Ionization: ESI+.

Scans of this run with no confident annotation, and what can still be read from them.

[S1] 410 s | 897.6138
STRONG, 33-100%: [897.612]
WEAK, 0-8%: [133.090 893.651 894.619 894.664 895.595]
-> Ion formula probably C44H90NaO16+. Another ion of the same compound would help confirm this.

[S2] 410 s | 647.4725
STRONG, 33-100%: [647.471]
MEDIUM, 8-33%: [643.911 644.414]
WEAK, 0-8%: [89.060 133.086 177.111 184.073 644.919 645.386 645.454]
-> Low-mass fragments fit 133.086 C6H13O3+, 89.060 C4H9O2+. No confident formula. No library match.

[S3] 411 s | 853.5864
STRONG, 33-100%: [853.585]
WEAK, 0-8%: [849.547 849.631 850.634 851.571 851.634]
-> Ion formula probably C42H86NaO15+. Another ion of the same compound would help confirm this.

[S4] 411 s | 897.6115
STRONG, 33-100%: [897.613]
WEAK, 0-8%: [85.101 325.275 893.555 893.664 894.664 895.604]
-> Ion formula probably C44H90NaO16+. Another ion of the same compound would help confirm this.

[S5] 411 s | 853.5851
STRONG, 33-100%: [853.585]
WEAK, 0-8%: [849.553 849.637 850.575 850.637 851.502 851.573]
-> Ion formula probably C42H86NaO15+. Another ion of the same compound would help confirm this.

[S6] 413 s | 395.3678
STRONG, 33-100%: [395.367 [precursor]]
MEDIUM, 8-33%: [81.070 [C6H9+] 145.101 [C11H13+] 159.117 [C12H15+]]
WEAK, 0-8%: [131.085 [C10H11+] 133.101 [C10H13+] 147.117 [C11H15+] 157.101 [C12H13+] 173.132 [C13H17+] 275.275]
-> Ion formula probably C29H47+. Class: Steroids and steroid derivatives. Confidence 0.88.
Possible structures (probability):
Ikshusterol, CCC(CCC(C)C1CCC2C3C(O)C=C4CC(O)CCC4(C)C3CCC12C)C(C)C as [M+H-2H2O]+: 0.19
Stigmast-4-ene-3,6-diol, CCC(CCC(C)C1CCC2C3CC(O)C4=CC(O)CCC4(C)C3CCC12C)C(C)C as [M+H-2H2O]+: 0.04
CCC(CCC(C)C1CCC2C3C=CC4=CC=CCC4(C)C3CCC12C)C(C)C as [M+H]+: 0.04
not listed: 0.73

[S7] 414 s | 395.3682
STRONG, 33-100%: [395.368 [precursor]]
MEDIUM, 8-33%: [145.101 [C11H13+]]
WEAK, 0-8%: [81.070 [C6H9+] 95.085 [C7H11+] 131.085 [C10H11+] 133.100 147.116 [C11H15+] 159.117 [C12H15+] 173.132 [C13H17+] 241.195 [C18H25+ (loss of C11H22)]]
-> Ion formula probably C29H47+. Class: Steroids and steroid derivatives. Confidence 0.88.
Possible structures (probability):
Ikshusterol, CCC(CCC(C)C1CCC2C3C(O)C=C4CC(O)CCC4(C)C3CCC12C)C(C)C as [M+H-2H2O]+: 0.19
Stigmast-4-ene-3,6-diol, CCC(CCC(C)C1CCC2C3CC(O)C4=CC(O)CCC4(C)C3CCC12C)C(C)C as [M+H-2H2O]+: 0.04
CCC(CCC(C)C1CCC2C3C=CC4=CC=CCC4(C)C3CCC12C)C(C)C as [M+H]+: 0.04
not listed: 0.73

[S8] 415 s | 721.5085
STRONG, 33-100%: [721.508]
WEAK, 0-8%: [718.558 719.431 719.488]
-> Ion formula probably C36H74NaO12+. Another ion of the same compound would help confirm this.

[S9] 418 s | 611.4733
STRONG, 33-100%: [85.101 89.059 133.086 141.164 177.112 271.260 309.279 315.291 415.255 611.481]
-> Low-mass fragments fit 141.164 C10H21+, 89.059 C4H9O2+, 85.101 C6H13+. No confident formula. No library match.

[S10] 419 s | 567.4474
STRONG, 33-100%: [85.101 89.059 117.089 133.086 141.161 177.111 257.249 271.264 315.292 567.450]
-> Ion formula probably C30H63O9+. A better scan would help confirm this.

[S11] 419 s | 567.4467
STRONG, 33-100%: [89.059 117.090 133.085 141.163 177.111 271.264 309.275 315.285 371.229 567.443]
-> Low-mass fragments fit 141.163 C10H21+. No confident formula. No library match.

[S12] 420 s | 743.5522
STRONG, 33-100%: [89.060 [C4H9O2+] 133.085 177.112 [C8H17O4+] 743.550 [precursor]]
MEDIUM, 8-33%: [117.091 [C6H13O2+] 197.227 [C14H29+] 221.138 [C10H21O5+] 265.168 285.279 [C18H37O2+] 329.303 [C20H41O3+]]
-> C38H79O13+; most likely C38H78O13 as [M+H]+. No structure assigned. Class: Organooxygen compounds. Confidence 0.79.
Possible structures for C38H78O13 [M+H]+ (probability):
CCCCCCCCCCCCCCOCCOCCOCCOCCOCCOCCOCCOCCOCCOCCOCCOCCO: 0.46
not listed: 0.54

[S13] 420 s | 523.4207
STRONG, 33-100%: [85.102 [C6H13+] 89.059 133.087 141.163 [C10H21+] 177.114 191.130 271.267 327.200 [C14H31O8+ (loss of C14H28)] 523.417 [precursor]]
MEDIUM, 8-33%: [315.287]
-> C28H59O8+; most likely C28H58O8 as [M+H]+. No structure assigned. A better scan would help confirm this. Confidence 0.77.
Possible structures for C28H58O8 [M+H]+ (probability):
CCCCCCCCCCCCCCOCCOCCOCCOCCOCCOCCOCCO: 0.28
CC(C)(C)OCCCCCCCCCCCCOCCOCCOCCOCCOCCOCCO: 0.03
not listed: 0.69

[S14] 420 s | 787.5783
STRONG, 33-100%: [89.059 [C4H9O2+] 133.085 [C6H13O3+] 787.575 [precursor]]
MEDIUM, 8-33%: [87.044 [C4H7O2+] 161.118 177.112 [C8H17O4+] 221.138 [C10H21O5+] 283.266 285.282 329.305 [C20H41O3+]]
-> C40H83O14+; most likely C40H82O14 as [M+H]+. No structure assigned. Confidence 0.79.
Possible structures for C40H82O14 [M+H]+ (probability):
CCCCCCCCCCCCCCOCCOCCOCCOCCOCCOCCOCCOCCOCCOCCOCCOCCOCCO: 0.35
not listed: 0.65

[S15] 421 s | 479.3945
STRONG, 33-100%: [85.102 [C6H13+] 89.059 133.086 141.164 [C10H21+] 315.289 [C19H39O3+ (loss of C7H16O4)] 479.391 [precursor]]
MEDIUM, 8-33%: [99.116 [C7H15+] 169.195 [C12H25+] 271.266 477.224]
-> C26H55O7+; most likely C26H54O7 as [M+H]+. No structure assigned. Class: Organooxygen compounds. Confidence 0.91.
Possible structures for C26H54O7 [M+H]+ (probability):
CCCCCCCCCCCCCOCCOCCOCCOCCOCCOCCOC: 0.18
3,6,9,12,15,18-Hexaoxadotriacontan-1-ol, CCCCCCCCCCCCCCOCCOCCOCCOCCOCCOCCO: 0.07
not listed: 0.75

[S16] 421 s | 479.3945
STRONG, 33-100%: [85.101 [C6H13+] 89.059 99.116 [C7H15+] 117.090 [C6H13O2+] 133.086 141.163 [C10H21+] 177.111 199.204 271.262 [C17H35O2+] 479.395 [precursor]]
-> C26H55O7+; most likely C26H54O7 as [M+H]+. No structure assigned. Class: Organooxygen compounds. Confidence 0.91.
Possible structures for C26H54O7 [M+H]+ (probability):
CCCCCCCCCCCCCOCCOCCOCCOCCOCCOCCOC: 0.18
3,6,9,12,15,18-Hexaoxadotriacontan-1-ol, CCCCCCCCCCCCCCOCCOCCOCCOCCOCCOCCO: 0.07
not listed: 0.75

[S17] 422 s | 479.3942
STRONG, 33-100%: [85.101 [C6H13+] 89.060 99.116 [C7H15+] 133.085 141.164 [C10H21+] 271.265 283.176 [C12H27O7+ (loss of C14H28)] 479.390 [precursor]]
MEDIUM, 8-33%: [117.090 177.111]
-> C26H55O7+; most likely C26H54O7 as [M+H]+. No structure assigned. Confidence 0.91.
Possible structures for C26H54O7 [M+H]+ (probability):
CCCCCCCCCCCCCOCCOCCOCCOCCOCCOCCOC: 0.18
3,6,9,12,15,18-Hexaoxadotriacontan-1-ol, CCCCCCCCCCCCCCOCCOCCOCCOCCOCCOCCO: 0.07
not listed: 0.75

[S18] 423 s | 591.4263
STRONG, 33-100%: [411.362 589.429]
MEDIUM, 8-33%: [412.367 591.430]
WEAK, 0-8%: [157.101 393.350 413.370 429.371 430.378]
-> C35H59O7+; most likely C35H58O7 as [M+H]+. No structure assigned.

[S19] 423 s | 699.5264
STRONG, 33-100%: [89.060 [C4H9O2+] 133.086 [C6H13O3+] 177.112 [C8H17O4+] 699.528 [precursor]]
MEDIUM, 8-33%: [85.101 [C6H13+] 221.137 283.264 [C18H35O2+] 285.276 329.306 [C20H41O3+] 503.308 [C22H47O12+ (loss of C14H28)]]
-> C36H75O12+; most likely C36H74O12 as [M+H]+. No structure assigned. Confidence 0.73.
Possible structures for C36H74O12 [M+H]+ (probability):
CCCCCCCCCCCCCCOCCOCCOCCOCCOCCOCCOCCOCCOCCOCCOCCO: 0.38
not listed: 0.62

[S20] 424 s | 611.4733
STRONG, 33-100%: [89.060 [C4H9O2+] 133.086 [C6H13O3+] 177.112 [C8H17O4+] 611.472 [precursor]]
MEDIUM, 8-33%: [85.100 [C6H13+] 221.138 [C10H21O5+] 285.279 [C18H37O2+] 309.277 [C20H37O2+] 329.306 [C20H41O3+] 415.255 [C18H39O10+ (loss of C14H28)]]
-> [M+H]+ of C32H66O10; probably CCCCCCCCCCCCCCOCCOCCOCCOCCOCCOCCOCCOCCOCCO or a near isomer. Class: Organooxygen compounds. Confidence 0.72.
Possible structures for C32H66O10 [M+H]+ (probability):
CCCCCCCCCCCCCCOCCOCCOCCOCCOCCOCCOCCOCCOCCO: 0.72
not listed: 0.28

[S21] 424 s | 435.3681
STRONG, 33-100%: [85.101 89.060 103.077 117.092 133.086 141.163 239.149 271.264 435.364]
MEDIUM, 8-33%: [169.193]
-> Low-mass fragments fit 133.086 C6H13O3+, 117.092 C6H13O2+, 89.060 C4H9O2+, 85.101 C6H13+. No confident formula. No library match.

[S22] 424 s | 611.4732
STRONG, 33-100%: [89.060 [C4H9O2+] 133.086 [C6H13O3+] 177.113 [C8H17O4+] 611.474 [precursor]]
MEDIUM, 8-33%: [221.138 [C10H21O5+] 241.253 [C16H33O+] 285.280 309.278 [C20H37O2+] 329.306 [C20H41O3+] 415.253 [C18H39O10+ (loss of C14H28)]]
-> [M+H]+ of C32H66O10; probably CCCCCCCCCCCCCCOCCOCCOCCOCCOCCOCCOCCOCCOCCO or a near isomer. Class: Organooxygen compounds. Confidence 0.72.
Possible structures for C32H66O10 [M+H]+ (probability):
CCCCCCCCCCCCCCOCCOCCOCCOCCOCCOCCOCCOCCOCCO: 0.72
not listed: 0.28

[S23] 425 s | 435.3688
STRONG, 33-100%: [85.101 [C6H13+] 89.059 99.116 [C7H15+] 103.075 [C5H11O2+] 117.092 133.086 141.164 [C10H21+] 239.147 271.264 [C17H35O2+ (loss of C7H16O4)] 435.368 [precursor]]
-> C24H51O6+; most likely C24H50O6 as [M+H]+. No structure assigned. Confidence 0.82.
Possible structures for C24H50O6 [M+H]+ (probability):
CCCCCCCCCCCCCCOCCOCCOCCOCCOCCO: 0.38
CCCCCCCCOCCOCCOCCOCCOCCOCCCCCC: 0.07
CCCCCCCOCCOCCOCCOCCOCCOCCCCCCC: 0.05
CCCCCCCCCCCCOCC(C)OCC(C)OCCOCCOCCO: 0.03
not listed: 0.47

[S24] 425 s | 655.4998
STRONG, 33-100%: [89.059 [C4H9O2+] 133.085 [C6H13O3+] 177.114 655.500 [precursor]]
MEDIUM, 8-33%: [117.092 [C6H13O2+] 221.143 283.265 285.278 [C18H37O2+] 329.304 [C20H41O3+] 459.278 [C20H43O11+ (loss of C14H28)]]
-> Ion formula probably C34H71O11+. Class: Organooxygen compounds. A better scan would help confirm this. Confidence 0.80.
Possible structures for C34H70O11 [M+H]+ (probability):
CCCCCCCCCCCCCCOCCOCCOCCOCCOCCOCCOCCOCCOCCOCCO: 0.27
not listed: 0.73

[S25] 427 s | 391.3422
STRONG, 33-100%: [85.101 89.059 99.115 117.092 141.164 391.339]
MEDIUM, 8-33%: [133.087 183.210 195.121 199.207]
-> Candidate ion formulas, none certain: C22H47O5+, score 0.59. The first would be C22H46O5 as [M+H]+. If C22H47O5+: peaks explained: 141.164 C10H21+, 117.092 C6H13O2+, 85.101 C6H13+. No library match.

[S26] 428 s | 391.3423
STRONG, 33-100%: [85.101 [C6H13+] 89.059 117.090 [C6H13O2+] 141.163 [C10H21+] 195.122 [C8H19O5+ (loss of C14H28)] 391.343]
MEDIUM, 8-33%: [99.116 [C7H15+] 103.076 [C5H11O2+] 133.085 199.204]
-> C22H47O5+; most likely C22H46O5 as [M+H]+. No structure assigned. Class: Organooxygen compounds. Confidence 0.90.
Possible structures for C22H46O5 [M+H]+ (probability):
2-[2-[2-(2-tetradecoxyethoxy)ethoxy]ethoxy]ethanol, CCCCCCCCCCCCCCOCCOCCOCCOCCO: 0.21
CCCCCCCCCCOCC(C)OCC(C)OCC(C)OCC(C)O: 0.04
not listed: 0.75

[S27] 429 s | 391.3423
STRONG, 33-100%: [85.101 [C6H13+] 89.059 133.086 195.123 [C8H19O5+ (loss of C14H28)] 391.341 [precursor]]
MEDIUM, 8-33%: [99.116 [C7H15+] 107.070 [C4H11O3+] 117.091 [C6H13O2+] 141.164 [C10H21+] 177.113]
-> C22H47O5+; most likely C22H46O5 as [M+H]+. No structure assigned. Class: Organooxygen compounds. Confidence 0.96.
Possible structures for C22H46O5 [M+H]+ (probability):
2-[2-[2-(2-tetradecoxyethoxy)ethoxy]ethoxy]ethanol, CCCCCCCCCCCCCCOCCOCCOCCOCCO: 0.48
not listed: 0.52

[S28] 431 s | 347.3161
STRONG, 33-100%: [89.060 151.097 [C6H15O4+ (loss of C14H28)]]
MEDIUM, 8-33%: [85.102 [C6H13+] 133.084 152.099 347.317 [precursor]]
WEAK, 0-8%: [99.114 107.070 [C4H11O3+] 113.131 197.226 [C14H29+ (loss of C6H14O4)]]
-> [M+H]+ of C20H42O4; probably 2-[2-(2-tetradecoxyethoxy)ethoxy]ethanol, CCCCCCCCCCCCCCOCCOCCOCCO or a near isomer. Class: Organooxygen compounds. Confidence 0.72.
Possible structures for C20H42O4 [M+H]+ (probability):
2-[2-(2-tetradecoxyethoxy)ethoxy]ethanol, CCCCCCCCCCCCCCOCCOCCOCCO: 0.72
not listed: 0.28

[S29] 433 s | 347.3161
STRONG, 33-100%: [89.060 151.096 [C6H15O4+ (loss of C14H28)]]
MEDIUM, 8-33%: [85.101 [C6H13+] 107.072 113.132 [C8H17+] 133.084 347.315 [precursor]]
WEAK, 0-8%: [142.166 245.184 285.274]
-> C20H43O4+; most likely C20H42O4 as [M+H]+. No structure assigned. A better scan would help confirm this. Confidence 0.78.
Possible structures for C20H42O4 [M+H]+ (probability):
2-[2-(2-tetradecoxyethoxy)ethoxy]ethanol, CCCCCCCCCCCCCCOCCOCCOCCO: 0.35
1-[2-[2-(2-hexoxyethoxy)ethoxy]ethoxy]octane, CCCCCCCCOCCOCCOCCOCCCCCC: 0.03
not listed: 0.62

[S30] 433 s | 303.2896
STRONG, 33-100%: [89.059 107.069]
MEDIUM, 8-33%: [85.101 [C6H13+] 108.074 303.291 [precursor]]
WEAK, 0-8%: [99.116 [C7H15+] 103.074 113.125 125.084 127.148 [C9H19+ (loss of C9H20O3)]]
-> Ion formula probably C18H39O3+. A better scan would help confirm this. Confidence 0.77.
Possible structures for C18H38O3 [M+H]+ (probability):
2-(2-tetradecoxyethoxy)ethanol, CCCCCCCCCCCCCCOCCOCCO: 0.10
2-methoxy-3-tetradecoxypropan-1-ol, CCCCCCCCCCCCCCOCC(CO)OC: 0.06
2-(2-tetradecan-4-yloxyethoxy)ethanol, CCCCCCCCCCC(CCC)OCCOCCO: 0.05
2-(2-tetradecan-7-yloxyethoxy)ethanol, CCCCCCCC(CCCCCC)OCCOCCO: 0.03
2-[2-(8-ethyldodecan-6-yloxy)ethoxy]ethanol, CCCCCC(CC(CC)CCCC)OCCOCCO: 0.03
not listed: 0.73

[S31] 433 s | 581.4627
STRONG, 33-100%: [89.059 117.090 133.085 141.163 [C10H21+] 271.261 315.290 [C19H39O3+]]
MEDIUM, 8-33%: [85.101 [C6H13+] 177.112 221.141 581.461 [precursor]]
-> Ion formula probably C31H65O9+. A better scan would help confirm this. Confidence 0.78.
Possible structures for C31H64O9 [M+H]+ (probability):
CCCCCCCCCCCCCCCOCCOCCOCCOCCOCCOCCOCCOCCO: 0.10
CCCCCCCCCCCCOCC(C)OCC(C)OCC(C)OCCOCCOCCOCCOCCO: 0.06
CCCCCCCCCCCCOCCOCCOCCOCCOCCOCCOCCOCCOC(C)C: 0.03
CCCCCCCCCCCCCCOCC(C)OCCOCCOCCOCCOCCOCCOCCO: 0.03
not listed: 0.78

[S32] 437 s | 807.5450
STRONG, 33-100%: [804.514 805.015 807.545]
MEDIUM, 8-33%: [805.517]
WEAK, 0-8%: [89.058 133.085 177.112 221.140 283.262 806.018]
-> Ion formula probably C40H80NaO14+. Another ion of the same compound would help confirm this.

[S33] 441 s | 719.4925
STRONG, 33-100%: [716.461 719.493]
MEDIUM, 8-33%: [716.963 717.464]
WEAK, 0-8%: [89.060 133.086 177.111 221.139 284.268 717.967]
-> Ion formula probably C36H72NaO12+.

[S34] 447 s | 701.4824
STRONG, 33-100%: [701.481 [precursor]]
WEAK, 0-8%: [89.060 [C4H9O2+] 283.263 [C18H35O2+] 309.279 [C20H37O2+] 310.283 419.224 [C18H36NaO9+] 698.531]
-> [M+Na]+ of C36H70O11; probably CCCCCCCCC=CCCCCCCCC(=O)OCCOCCOCCOCCOCCOCCOCCOCCOCCO or a near isomer. Confidence 0.72.
Possible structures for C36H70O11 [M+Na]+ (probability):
CCCCCCCCC=CCCCCCCCC(=O)OCCOCCOCCOCCOCCOCCOCCOCCOCCO: 0.72
not listed: 0.28
